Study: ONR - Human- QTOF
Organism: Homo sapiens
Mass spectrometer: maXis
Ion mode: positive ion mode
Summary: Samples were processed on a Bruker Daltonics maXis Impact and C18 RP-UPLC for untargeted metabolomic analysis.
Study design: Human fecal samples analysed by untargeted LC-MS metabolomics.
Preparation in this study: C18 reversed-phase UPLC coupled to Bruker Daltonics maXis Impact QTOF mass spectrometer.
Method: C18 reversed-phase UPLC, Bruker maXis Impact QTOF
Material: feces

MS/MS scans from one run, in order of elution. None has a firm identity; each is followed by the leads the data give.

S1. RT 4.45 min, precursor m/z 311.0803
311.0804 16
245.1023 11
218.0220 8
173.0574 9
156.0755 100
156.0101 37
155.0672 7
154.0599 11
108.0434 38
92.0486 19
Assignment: [M+H]+ of C12H14N4O4S, probably Sulfadimethoxine, COc1cc(NS(=O)(=O)c2ccc(N)cc2)nc(OC)n1. Likely class: Benzene and substituted derivatives.
Possible structures for C12H14N4O4S [M+H]+ (probability): Sulfadimethoxine, COc1cc(NS(=O)(=O)c2ccc(N)cc2)nc(OC)n1 (79%); sulphamoprine, COc1cc(OC)nc(NS(=O)(=O)c2ccc(N)cc2)n1 (9%); Sulfadoxine, COc1ncnc(NS(=O)(=O)c2ccc(N)cc2)c1OC (5%); none of these (7%)
Fragment ions: 311.0804 C12H15N4O4S+ precursor; 245.1023 C12H13N4O2+; 218.0220 C6H8N3O4S+; 156.0755 C6H10N3O2+; 156.0101 C6H6NO2S+; 154.0599 C6H8N3O2+; 108.0434 C6H6NO+; 92.0486 C6H6N+

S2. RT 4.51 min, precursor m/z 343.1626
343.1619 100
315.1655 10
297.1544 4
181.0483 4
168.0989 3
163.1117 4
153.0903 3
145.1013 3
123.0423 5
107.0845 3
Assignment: Tentative composition C17H24N2NaO4+. A better scan would help confirm this.
Fragment ions: 343.1619 C17H24N2NaO4+ precursor; 315.1655 C16H24N2NaO3+; 297.1544 C16H22N2NaO2+; 181.0483 C9H9O4+; 163.1117 C11H15O+; 153.0903 C9H13O2+; 145.1013 C11H13+; 107.0845 C8H11+

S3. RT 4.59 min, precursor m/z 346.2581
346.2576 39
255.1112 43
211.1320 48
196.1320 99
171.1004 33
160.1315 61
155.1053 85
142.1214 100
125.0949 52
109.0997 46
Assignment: C18H36NO5+; most likely C18H35NO5 as [M+H]+. No structure assigned.
Fragment ions: 346.2576 C18H36NO5+ precursor; 171.1004 C9H15O3+; 160.1315 C8H18NO2+; 155.1053 C9H15O2+; 142.1214 C8H16NO+; 125.0949 C8H13O+; 109.0997 C8H13+

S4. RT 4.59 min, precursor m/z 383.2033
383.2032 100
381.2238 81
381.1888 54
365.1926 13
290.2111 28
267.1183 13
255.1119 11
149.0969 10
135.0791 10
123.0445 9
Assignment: Tentative composition C18H32NaO7+. A better scan would help confirm this.

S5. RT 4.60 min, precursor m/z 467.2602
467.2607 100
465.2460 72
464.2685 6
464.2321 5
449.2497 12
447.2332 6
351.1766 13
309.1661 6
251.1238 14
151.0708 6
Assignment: Tentative composition C23H40NaO8+. This spectrum alone may not be enough to confirm it.

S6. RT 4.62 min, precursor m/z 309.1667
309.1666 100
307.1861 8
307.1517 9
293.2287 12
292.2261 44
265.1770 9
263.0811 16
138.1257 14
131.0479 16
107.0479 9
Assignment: Tentative composition C21H23O2+. What was isolated is the M+2 isotope of that ion.

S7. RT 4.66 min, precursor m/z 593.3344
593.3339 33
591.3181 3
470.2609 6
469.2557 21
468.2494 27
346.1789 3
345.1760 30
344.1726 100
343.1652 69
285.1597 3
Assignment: C33H45N4O6+; most likely C33H44N4O6 as [M+H]+. No structure assigned.
Possible structures for C33H44N4O6 [M+H]+ (probability): CCC1=C(C)C(Cc2[nH]c(C=C3N=C(CC4NC(=O)C(C)C4CC)C(C)=C3CCC(=O)O)c(CCC(=O)O)c2C)NC1=O (in silico) (16%); none of these (84%)
Fragment ions: 593.3339 C33H45N4O6+ precursor; 469.2557 C28H37O6+; 344.1726 C22H22N3O+

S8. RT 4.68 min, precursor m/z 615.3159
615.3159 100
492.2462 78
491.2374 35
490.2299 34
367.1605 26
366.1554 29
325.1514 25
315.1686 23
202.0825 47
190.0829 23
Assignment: Tentatively Urobilinogen, CCC1=C(C)C(Cc2[nH]c(Cc3[nH]c(CC4NC(=O)C(C)=C4CC)c(C)c3CCC(=O)O)c(CCC(=O)O)c2C)NC1=O (C33H44N4O6, [M+Na]+). Likely class: Tetrapyrroles and derivatives.
Possible structures for C33H44N4O6 [M+Na]+ (probability): Urobilinogen, CCC1=C(C)C(Cc2[nH]c(Cc3[nH]c(CC4NC(=O)C(C)=C4CC)c(C)c3CCC(=O)O)c(CCC(=O)O)c2C)NC1=O (53%); CCC1=C(C)C(Cc2[nH]c(Cc3[nH]c(CC4NC(=O)C(CC)=C4C)c(C)c3CCC(=O)O)c(CCC(=O)O)c2C)NC1=O (7%); none of these (40%)
Fragment ions: 615.3159 C33H44N4NaO6+ precursor; 366.1554 C22H21N3NaO+

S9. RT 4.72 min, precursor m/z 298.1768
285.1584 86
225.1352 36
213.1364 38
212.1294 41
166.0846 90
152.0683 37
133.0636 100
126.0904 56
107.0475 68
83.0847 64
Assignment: Small ions: 83.0847 C6H11+.

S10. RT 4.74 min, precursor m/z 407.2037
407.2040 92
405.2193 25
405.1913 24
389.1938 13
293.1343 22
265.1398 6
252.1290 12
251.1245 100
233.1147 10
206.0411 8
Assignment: Tentative composition C20H32NaO7+.
Fragment ions: 407.2040 C20H32NaO7+ precursor; 389.1938 C20H30NaO6+

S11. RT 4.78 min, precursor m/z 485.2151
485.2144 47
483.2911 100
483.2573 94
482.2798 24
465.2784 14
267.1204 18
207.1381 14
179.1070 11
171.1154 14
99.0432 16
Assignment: Tentative composition C25H34NaO8+. A better scan would help confirm this.

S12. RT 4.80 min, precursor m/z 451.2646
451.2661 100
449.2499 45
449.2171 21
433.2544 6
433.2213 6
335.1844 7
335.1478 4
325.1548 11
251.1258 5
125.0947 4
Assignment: Tentative composition C23H40NaO7+. This spectrum alone may not be enough to confirm it.

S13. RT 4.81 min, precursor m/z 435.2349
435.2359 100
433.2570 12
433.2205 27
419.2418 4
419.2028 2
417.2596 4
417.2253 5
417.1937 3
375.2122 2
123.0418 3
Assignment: Tentative composition C22H36NaO7+. A better scan would help confirm this.

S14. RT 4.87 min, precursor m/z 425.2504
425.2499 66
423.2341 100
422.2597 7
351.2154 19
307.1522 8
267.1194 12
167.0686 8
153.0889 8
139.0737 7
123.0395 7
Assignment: Formula candidates: C23H37O7+ (score 0.46, explains 91%); C21H38NaO7+ (score 0.14, explains 92%).

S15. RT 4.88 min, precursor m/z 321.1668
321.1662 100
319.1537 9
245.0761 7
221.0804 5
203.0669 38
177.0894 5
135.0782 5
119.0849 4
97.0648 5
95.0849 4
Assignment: Tentative composition C16H26NaO5+. A better scan would help confirm this.
Possible structures for C16H26O5 [M+Na]+ (probability): Artemether, COC1OC2OC3(C)CCC4C(C)CCC(C1C)C24OO3 (19%); none of these (81%)
Fragment ions: 321.1662 C16H26NaO5+ precursor; 203.0669 C10H12NaO3+; 177.0894 C11H13O2+; 119.0849 C9H11+; 97.0648 C6H9O+; 95.0849 C7H11+

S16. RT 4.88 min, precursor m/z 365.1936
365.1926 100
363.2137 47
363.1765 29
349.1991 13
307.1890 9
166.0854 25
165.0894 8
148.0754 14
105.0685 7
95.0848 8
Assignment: Tentative composition C18H30NaO6+. A better scan would help confirm this.

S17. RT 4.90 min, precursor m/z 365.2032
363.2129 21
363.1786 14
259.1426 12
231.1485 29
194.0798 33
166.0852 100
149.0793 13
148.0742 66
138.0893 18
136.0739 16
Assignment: Tentative composition C19H29N2O5+. A better scan would help confirm this.
Fragment ions: 259.1426 C15H19N2O2+; 231.1485 C14H19N2O+; 194.0798 C10H12NO3+; 166.0852 C9H12NO2+; 148.0742 C9H10NO+; 138.0893 C8H12NO+; 136.0739 C8H10NO+

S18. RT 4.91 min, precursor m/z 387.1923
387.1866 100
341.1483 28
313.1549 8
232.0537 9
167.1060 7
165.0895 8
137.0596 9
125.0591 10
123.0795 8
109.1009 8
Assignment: Losses from the precursor: C2H6O to 341.1483. Small ions: 109.1009 C8H13+.

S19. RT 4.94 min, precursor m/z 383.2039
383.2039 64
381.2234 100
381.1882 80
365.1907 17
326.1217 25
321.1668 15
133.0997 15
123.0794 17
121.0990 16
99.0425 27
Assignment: Tentative composition C20H31O7+. This spectrum alone may not be enough to confirm it.

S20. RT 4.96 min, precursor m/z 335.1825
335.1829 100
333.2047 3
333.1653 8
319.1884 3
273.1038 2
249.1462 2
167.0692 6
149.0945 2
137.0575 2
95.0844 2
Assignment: Tentative composition C17H28NaO5+. A better scan would help confirm this.
Possible structures for C17H28O5 [M+Na]+ (probability): Arteether, CCOC1OC2OC3(C)CCC4C(C)CCC(C1C)C24OO3 (11%); none of these (89%)
Fragment ions: 335.1829 C17H28NaO5+ precursor; 167.0692 C9H11O3+; 149.0945 C10H13O+; 95.0844 C7H11+

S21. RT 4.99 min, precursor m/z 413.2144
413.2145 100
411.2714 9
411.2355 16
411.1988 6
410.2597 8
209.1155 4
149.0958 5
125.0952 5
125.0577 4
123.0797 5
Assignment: Unassigned.

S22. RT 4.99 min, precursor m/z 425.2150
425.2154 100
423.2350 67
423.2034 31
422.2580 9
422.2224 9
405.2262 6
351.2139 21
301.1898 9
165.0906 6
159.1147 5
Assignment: Losses from the precursor: C2H2O3 to 351.2139.

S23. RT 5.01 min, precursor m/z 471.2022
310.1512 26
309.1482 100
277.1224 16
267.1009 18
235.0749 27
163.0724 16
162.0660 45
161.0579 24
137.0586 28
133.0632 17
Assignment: Tentative composition C26H31O8+.
Fragment ions: 309.1482 C20H21O3+; 277.1224 C19H17O2+; 267.1009 C17H15O3+; 235.0749 C16H11O2+; 163.0724 C10H11O2+; 161.0579 C10H9O2+; 137.0586 C8H9O2+; 133.0632 C9H9O+

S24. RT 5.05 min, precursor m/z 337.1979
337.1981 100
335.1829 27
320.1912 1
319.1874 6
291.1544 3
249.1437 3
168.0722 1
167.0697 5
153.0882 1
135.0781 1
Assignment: C17H30NaO5+; most likely C17H30O5 as [M+Na]+. No structure assigned.

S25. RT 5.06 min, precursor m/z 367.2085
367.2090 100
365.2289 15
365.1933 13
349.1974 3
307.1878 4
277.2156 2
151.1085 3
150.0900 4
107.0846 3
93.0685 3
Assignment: Tentative composition C18H32NaO6+. A better scan would help confirm this.

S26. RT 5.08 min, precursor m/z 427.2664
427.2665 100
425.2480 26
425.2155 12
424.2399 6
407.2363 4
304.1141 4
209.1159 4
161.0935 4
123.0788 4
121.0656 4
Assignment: No annotation.

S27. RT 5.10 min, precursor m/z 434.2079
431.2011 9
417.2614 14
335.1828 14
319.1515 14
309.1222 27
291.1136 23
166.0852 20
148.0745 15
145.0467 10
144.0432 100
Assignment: C25H28N3O4+; most likely C25H27N3O4 as [M+H]+. No structure assigned. A better scan would help confirm this.
Fragment ions: 166.0852 C9H12NO2+; 148.0745 C9H10NO+; 144.0432 C9H6NO+

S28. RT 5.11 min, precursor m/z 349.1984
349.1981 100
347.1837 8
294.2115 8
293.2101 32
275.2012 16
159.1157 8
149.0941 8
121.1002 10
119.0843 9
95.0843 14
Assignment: Tentative composition C20H29O5+.
Fragment ions: 349.1981 C20H29O5+ precursor; 293.2101 C18H29O3+; 275.2012 C18H27O2+; 159.1157 C12H15+; 149.0941 C10H13O+; 121.1002 C9H13+; 119.0843 C9H11+; 95.0843 C7H11+

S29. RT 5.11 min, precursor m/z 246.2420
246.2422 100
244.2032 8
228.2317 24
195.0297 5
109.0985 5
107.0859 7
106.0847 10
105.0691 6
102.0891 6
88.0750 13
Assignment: C14H32NO2+; most likely C14H31NO2 as [M+H]+. No structure assigned.
Possible structures (probability): Myristic acid, CCCCCCCCCCCCCC(=O)O as [M+NH4]+ (14%); 2-[decyl(2-hydroxyethyl)amino]ethanol, CCCCCCCCCCN(CCO)CCO as [M+H]+ (9%); none of these (77%)
Fragment ions: 246.2422 C14H32NO2+ precursor; 228.2317 C14H30NO+; 107.0859 C8H11+; 106.0847 C4H12NO2+; 102.0891 C5H12NO+; 88.0750 C4H10NO+

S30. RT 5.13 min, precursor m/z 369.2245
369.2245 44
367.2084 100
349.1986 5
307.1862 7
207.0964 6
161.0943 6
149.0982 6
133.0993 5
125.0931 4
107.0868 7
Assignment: Tentative composition C18H34NaO6+. This spectrum alone may not be enough to confirm it.
